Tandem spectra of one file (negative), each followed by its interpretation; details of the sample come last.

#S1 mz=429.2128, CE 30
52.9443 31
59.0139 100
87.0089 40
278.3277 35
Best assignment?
Best ion formula, uncertain: C21H33O9-. This scan alone may not settle the call. Confidence 0.83. The spectrum may be mixed. tR 1.8 min.
Peak assignments: 87.0089 C3H3O3-; 59.0139 C2H3O2-

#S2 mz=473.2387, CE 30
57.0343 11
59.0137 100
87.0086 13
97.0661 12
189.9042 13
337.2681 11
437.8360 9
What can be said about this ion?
Best ion formula, uncertain: C23H37O10-. Another ion of the same compound would help confirm this. Confidence 0.73. The spectrum may be mixed. tR 1.7 min.
Peak assignments: 97.0661 C6H9O-; 87.0086 C3H3O3-; 59.0137 C2H3O2-; 57.0343 C3H5O-

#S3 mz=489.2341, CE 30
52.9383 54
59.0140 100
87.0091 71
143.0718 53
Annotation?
Best ion formula, uncertain: C23H37O11-. Another ion of the same compound would help confirm this. Confidence 0.67. The spectrum may be mixed. tR 1.8 min.
Peak assignments: 143.0718 C7H11O3-; 87.0091 C3H3O3-; 59.0140 C2H3O2-

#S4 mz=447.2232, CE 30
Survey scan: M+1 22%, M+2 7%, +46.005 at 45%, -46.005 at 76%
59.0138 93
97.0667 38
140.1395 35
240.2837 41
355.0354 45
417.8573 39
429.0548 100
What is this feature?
Best ion formula, uncertain: C21H35O10-. Some main peaks are unassigned, so the spectrum may be mixed. tR 1.8 min.

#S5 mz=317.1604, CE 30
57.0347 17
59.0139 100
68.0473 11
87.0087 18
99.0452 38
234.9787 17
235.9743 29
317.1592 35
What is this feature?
Best ion formula, uncertain: C15H25O7-. Confidence 0.84. The spectrum may be mixed. tR 1.7 min.
Peak assignments: 317.1592 C15H25O7- precursor; 99.0452 C5H7O2-; 87.0087 C3H3O3-; 59.0139 C2H3O2-; 57.0347 C3H5O-

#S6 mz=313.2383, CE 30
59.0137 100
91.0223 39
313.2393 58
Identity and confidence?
Composition C18H33O4-; not identified further. This scan alone may not settle the call. Confidence 0.94. The spectrum may be mixed. tR 1.8 min.
Peak assignments: 313.2393 C18H33O4- precursor; 59.0137 C2H3O2-

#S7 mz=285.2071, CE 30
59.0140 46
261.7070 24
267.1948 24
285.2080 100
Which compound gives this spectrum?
C16H29O4-; most likely C16H30O4 as [M-H]-. No structure assigned. The spectrum may be mixed. tR 1.8 min.

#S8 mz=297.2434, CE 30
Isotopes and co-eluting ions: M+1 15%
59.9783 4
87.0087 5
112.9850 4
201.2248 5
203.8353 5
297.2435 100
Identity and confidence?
Composition C18H33O3-; not identified further. This scan alone may not settle the call. tR 1.7 min.

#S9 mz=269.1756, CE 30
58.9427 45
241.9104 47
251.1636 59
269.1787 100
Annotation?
Best ion formula, uncertain: C15H25O4-. The spectrum may be mixed. tR 1.8 min.

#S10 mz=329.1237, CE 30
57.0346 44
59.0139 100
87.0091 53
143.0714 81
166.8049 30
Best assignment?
Composition C15H21O8-; not identified further. This scan alone may not settle the call. Confidence 0.95. The spectrum may be mixed. tR 1.8 min.
Peak assignments: 143.0714 C7H11O3-; 87.0091 C3H3O3-; 59.0139 C2H3O2-; 57.0346 C3H5O-

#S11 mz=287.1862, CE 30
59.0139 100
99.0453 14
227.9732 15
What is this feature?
Best ion formula, uncertain: C15H27O5-. Confidence 0.88. The spectrum may be mixed. tR 1.7 min.
Peak assignments: 99.0453 C5H7O2-; 59.0139 C2H3O2-

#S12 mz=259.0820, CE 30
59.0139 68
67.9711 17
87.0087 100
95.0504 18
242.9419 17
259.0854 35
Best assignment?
C11H15O7-; most likely C11H16O7 as [M-H]-. No structure assigned. Confidence 0.78. The spectrum may be mixed. tR 1.8 min.
Peak assignments: 259.0854 C11H15O7- precursor; 95.0504 C6H7O-; 87.0087 C3H3O3-; 59.0139 C2H3O2-

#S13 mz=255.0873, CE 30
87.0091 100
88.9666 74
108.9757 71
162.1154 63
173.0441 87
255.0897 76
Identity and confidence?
Best ion formula, uncertain: C12H15O6-. This scan alone may not settle the call. The spectrum may be mixed. tR 1.8 min.

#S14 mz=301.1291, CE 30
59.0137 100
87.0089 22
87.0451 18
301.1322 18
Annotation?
Best ion formula, uncertain: C14H21O7-. Confidence 0.87. The spectrum may be mixed. tR 1.8 min.
Peak assignments: 301.1322 C14H21O7- precursor; 87.0451 C4H7O2-; 87.0089 C3H3O3-; 59.0137 C2H3O2-

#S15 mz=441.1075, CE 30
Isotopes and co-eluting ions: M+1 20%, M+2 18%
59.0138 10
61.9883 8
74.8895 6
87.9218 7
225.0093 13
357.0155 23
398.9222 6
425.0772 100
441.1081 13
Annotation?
Candidate ion formulas, none certain: C17H21N4O8S- (76% of fragment height). tR 1.8 min.

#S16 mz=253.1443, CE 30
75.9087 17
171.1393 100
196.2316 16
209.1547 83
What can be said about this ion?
C14H21O4-; most likely C14H22O4 as [M-H]-. No structure assigned. Confidence 0.75. The spectrum may be mixed. tR 1.8 min.
Peak assignments: 209.1547 C13H21O2- loss of CO2; 171.1393 C10H19O2- loss of C4H2O2
Possible structures for C14H22O4 [M-H]- (probability): C=C1C(=O)OC(CCCCCCCC)C1C(=O)O (26%); 4-methyl-2-octyl-5-oxo-2H-furan-3-carboxylic acid, CCCCCCCCC1OC(=O)C(C)=C1C(=O)O (5%); none of these (69%)

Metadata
Organism or sample type: Caenorhabditis elegans
Acquired on: Thermo Orbitrap ID-X Tribrid
Preparation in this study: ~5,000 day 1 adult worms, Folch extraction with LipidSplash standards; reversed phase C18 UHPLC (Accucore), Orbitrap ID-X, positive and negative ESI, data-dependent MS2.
Medium: NGM plates with OP50, 51 mM NaCl
Genotype: osm-8(dr170) mutant
Material: whole worms (day 1 adults)
Method: negative mode lipidomics, C18
Time: day 1 adult
Dataset: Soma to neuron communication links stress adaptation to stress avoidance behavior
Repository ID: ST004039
